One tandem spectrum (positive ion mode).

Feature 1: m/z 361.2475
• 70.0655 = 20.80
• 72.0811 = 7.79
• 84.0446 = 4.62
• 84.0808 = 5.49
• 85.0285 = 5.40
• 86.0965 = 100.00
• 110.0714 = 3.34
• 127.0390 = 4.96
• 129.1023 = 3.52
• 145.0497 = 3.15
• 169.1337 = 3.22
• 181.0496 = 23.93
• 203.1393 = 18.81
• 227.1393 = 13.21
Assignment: Low-mass fragments fit 86.0965 C5H12N+, 85.0285 C4H5O2+, 84.0808 C5H10N+, 72.0811 C4H10N+, 70.0655 C4H8N+. Commonly read as 86.0965 (leucine or isoleucine immonium), 70.0655 (proline immonium), though other structures fit. Ranked ion formulas (unconfirmed): C21H33N2O3+ (79% of fragment height). Retention 2.1 min.
